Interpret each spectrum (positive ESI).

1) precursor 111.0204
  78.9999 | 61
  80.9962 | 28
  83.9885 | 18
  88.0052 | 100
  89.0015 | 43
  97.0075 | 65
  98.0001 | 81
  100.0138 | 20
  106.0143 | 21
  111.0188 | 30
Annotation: Tentative composition C2H8O3P+. A better scan would help confirm this. Some main peaks are unassigned, so the spectrum may be mixed. Elutes at 525 s.

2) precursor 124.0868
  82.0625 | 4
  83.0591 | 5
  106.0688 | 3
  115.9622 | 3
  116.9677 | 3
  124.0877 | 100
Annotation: The ion is C6H10N3+. Elutes at 480 s.

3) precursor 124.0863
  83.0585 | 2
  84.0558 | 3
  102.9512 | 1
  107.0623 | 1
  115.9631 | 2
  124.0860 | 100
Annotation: Tentative composition C6H10N3+. Elutes at 485 s.

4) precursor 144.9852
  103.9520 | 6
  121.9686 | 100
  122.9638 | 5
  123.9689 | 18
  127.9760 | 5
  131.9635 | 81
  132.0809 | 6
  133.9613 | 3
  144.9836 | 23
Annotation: Reads as inorganic or metal-containing ion. A better scan would help confirm this. Elutes at 562 s.

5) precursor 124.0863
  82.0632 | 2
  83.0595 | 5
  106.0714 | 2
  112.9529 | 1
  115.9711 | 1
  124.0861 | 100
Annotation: Tentative composition C6H10N3+. Elutes at 504 s.

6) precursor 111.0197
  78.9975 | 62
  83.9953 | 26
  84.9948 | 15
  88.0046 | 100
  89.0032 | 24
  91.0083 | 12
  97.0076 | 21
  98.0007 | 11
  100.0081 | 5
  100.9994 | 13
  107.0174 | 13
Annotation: Tentative composition C2H8O3P+. A better scan would help confirm this. Some main peaks are unassigned, so the spectrum may be mixed. Elutes at 520 s.

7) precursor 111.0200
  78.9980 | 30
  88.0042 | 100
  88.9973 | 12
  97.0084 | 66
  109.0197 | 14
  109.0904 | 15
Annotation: Tentative composition C2H8O3P+. A better scan would help confirm this. Some main peaks are unassigned, so the spectrum may be mixed. Elutes at 528 s.

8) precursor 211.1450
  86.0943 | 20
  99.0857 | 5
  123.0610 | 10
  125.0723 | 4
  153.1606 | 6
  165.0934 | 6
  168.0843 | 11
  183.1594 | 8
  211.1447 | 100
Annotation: The ion is C11H19N2O2+. A better scan would help confirm this. Elutes at 507 s.

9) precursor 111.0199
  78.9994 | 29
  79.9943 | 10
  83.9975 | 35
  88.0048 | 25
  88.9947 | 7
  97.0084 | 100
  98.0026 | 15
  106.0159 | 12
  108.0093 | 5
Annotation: Tentative composition C2H8O3P+. A better scan would help confirm this. Some main peaks are unassigned, so the spectrum may be mixed. Elutes at 513 s.

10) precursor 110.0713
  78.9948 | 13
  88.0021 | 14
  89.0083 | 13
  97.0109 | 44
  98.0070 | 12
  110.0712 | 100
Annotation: Ion C5H8N3+, likely [M+H]+ of C5H7N3; structure open. Elutes at 532 s.

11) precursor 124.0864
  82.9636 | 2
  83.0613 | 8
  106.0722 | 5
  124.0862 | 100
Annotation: Tentative composition C6H10N3+. Elutes at 494 s.
Peak assignments: m/z 83.0613 C4H7N2+ (loss of C2H3N) | m/z 124.0862 C6H10N3+ (precursor)

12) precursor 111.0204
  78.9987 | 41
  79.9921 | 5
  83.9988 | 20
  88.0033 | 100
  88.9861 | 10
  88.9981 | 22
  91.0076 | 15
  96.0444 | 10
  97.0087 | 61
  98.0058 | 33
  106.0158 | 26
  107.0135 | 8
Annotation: Tentative composition C2H8O3P+. A better scan would help confirm this. Some main peaks are unassigned, so the spectrum may be mixed. Elutes at 516 s.

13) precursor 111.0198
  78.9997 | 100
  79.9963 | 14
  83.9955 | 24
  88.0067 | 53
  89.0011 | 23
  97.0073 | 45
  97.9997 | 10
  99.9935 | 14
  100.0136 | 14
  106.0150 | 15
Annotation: Tentative composition C2H8O3P+. A better scan would help confirm this. Some main peaks are unassigned, so the spectrum may be mixed. Elutes at 534 s.

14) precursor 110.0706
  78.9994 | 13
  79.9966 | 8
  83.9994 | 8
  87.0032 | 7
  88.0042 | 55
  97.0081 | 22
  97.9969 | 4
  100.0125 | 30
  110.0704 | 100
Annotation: The ion is C5H8N3+. A better scan would help confirm this. Elutes at 538 s.

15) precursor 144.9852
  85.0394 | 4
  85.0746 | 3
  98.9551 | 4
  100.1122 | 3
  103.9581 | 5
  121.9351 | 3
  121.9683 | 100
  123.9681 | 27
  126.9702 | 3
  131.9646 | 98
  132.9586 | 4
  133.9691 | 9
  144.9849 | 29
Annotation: Reads as inorganic or metal-containing ion. A better scan would help confirm this. Elutes at 592 s.

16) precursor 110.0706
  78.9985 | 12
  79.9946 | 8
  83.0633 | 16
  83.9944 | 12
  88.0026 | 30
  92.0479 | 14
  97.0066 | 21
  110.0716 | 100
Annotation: Ion C5H8N3+, likely [M+H]+ of C5H7N3; structure open. Elutes at 536 s.

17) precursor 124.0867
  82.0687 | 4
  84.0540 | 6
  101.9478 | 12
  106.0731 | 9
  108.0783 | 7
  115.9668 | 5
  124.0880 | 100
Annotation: Ion C6H10N3+, likely [M+H]+ of C6H9N3; structure open. Elutes at 470 s.

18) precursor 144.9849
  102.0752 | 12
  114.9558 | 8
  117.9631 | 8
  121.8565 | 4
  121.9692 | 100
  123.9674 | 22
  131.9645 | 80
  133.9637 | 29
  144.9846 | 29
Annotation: Reads as inorganic or metal-containing ion. A better scan would help confirm this. Elutes at 560 s.

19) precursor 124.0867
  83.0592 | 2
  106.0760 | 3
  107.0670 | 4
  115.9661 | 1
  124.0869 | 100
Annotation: Tentative composition C6H10N3+. Elutes at 488 s.

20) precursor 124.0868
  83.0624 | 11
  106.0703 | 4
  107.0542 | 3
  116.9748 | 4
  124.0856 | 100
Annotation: Tentative composition C6H10N3+. Elutes at 489 s.

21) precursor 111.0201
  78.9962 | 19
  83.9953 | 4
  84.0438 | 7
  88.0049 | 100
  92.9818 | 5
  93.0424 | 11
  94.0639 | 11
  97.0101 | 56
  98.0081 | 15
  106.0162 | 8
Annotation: Tentative composition C2H8O3P+. A better scan would help confirm this. Some main peaks are unassigned, so the spectrum may be mixed. Elutes at 529 s.

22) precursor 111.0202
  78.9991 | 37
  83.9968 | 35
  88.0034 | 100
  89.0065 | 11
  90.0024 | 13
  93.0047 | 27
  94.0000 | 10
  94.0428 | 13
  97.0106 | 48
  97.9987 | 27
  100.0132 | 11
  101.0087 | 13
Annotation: Tentative composition C2H8O3P+. A better scan would help confirm this. Some main peaks are unassigned, so the spectrum may be mixed. Elutes at 533 s.

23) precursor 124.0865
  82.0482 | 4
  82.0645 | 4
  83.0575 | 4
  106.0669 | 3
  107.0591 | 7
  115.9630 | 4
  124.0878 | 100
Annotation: The ion is C6H10N3+. Elutes at 471 s.

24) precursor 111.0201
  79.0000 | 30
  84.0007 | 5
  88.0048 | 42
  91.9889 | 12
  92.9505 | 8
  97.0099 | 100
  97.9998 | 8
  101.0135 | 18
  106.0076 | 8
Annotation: Tentative composition C2H8O3P+. A better scan would help confirm this. Some main peaks are unassigned, so the spectrum may be mixed. Elutes at 518 s.

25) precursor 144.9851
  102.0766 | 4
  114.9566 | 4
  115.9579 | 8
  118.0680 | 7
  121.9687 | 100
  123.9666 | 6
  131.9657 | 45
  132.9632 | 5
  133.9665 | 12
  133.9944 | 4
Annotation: Reads as inorganic or metal-containing ion. A better scan would help confirm this. Elutes at 561 s.

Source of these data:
Acquired on: maXis
Study design: Culture supernatant extracts of human microbiome project bacterial isolates were profiled by LC-MS. Isolates were grown aerobically or anaerobically in different media (BHI, RCM, TSB), with blanks and QC included.
Run type: blank
Method: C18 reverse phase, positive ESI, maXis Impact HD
Project: HMP cultures full set
